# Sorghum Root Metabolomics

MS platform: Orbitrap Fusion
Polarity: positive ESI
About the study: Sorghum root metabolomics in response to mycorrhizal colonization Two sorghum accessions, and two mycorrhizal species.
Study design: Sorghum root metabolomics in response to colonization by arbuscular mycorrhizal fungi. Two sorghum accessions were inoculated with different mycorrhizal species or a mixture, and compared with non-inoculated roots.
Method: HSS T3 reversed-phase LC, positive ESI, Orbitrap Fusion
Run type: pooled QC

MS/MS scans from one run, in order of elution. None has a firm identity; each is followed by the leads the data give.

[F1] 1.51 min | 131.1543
- 82.013; 20
- 85.084; 24
- 86.096; 1000 = C5H12N+
- 86.992; 56
- 98.096; 78
- 99.104; 38
- 100.024; 69
- 105.003; 136
- 106.004; 23
- 107.000; 32
- 114.127; 433 = C7H16N+
- 118.035; 28
- 123.013; 27
- 128.019; 26
Which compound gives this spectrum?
C7H19N2+; most likely C7H18N2 as [M+H]+. No structure assigned.

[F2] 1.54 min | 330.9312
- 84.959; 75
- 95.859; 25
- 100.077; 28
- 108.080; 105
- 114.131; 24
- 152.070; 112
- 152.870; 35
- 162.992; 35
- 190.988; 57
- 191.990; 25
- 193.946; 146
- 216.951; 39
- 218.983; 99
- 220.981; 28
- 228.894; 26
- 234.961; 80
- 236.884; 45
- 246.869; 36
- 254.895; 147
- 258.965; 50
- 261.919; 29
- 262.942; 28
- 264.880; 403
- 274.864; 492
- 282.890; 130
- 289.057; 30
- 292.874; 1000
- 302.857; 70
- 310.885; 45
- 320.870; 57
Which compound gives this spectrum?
Likely inorganic or metal-containing ion.

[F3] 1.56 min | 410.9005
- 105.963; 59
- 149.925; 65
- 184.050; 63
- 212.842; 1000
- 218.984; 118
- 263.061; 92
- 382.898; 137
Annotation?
Likely inorganic or metal-containing ion.

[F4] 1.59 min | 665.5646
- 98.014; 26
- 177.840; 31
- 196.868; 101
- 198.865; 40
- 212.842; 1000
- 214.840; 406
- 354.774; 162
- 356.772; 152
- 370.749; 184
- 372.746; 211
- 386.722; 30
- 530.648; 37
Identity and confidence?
Likely inorganic or metal-containing ion.

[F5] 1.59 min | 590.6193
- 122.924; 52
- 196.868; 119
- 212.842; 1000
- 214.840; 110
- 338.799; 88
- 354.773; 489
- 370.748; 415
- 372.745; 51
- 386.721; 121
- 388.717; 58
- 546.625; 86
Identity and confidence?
Likely inorganic or metal-containing ion.

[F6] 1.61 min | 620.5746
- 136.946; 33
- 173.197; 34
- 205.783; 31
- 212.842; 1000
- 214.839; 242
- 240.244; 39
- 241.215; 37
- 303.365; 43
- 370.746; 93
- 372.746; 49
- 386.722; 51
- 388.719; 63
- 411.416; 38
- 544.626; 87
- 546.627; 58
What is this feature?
Likely inorganic or metal-containing ion.

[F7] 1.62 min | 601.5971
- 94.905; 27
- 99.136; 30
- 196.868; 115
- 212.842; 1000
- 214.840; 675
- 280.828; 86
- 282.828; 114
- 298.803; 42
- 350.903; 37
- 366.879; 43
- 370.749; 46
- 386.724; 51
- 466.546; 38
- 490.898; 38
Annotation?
Likely inorganic or metal-containing ion.

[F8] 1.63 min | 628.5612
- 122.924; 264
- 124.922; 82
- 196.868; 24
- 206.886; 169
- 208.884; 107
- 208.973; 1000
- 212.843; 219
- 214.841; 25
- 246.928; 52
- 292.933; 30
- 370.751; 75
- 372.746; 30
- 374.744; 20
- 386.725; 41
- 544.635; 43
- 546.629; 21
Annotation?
Likely inorganic or metal-containing ion.
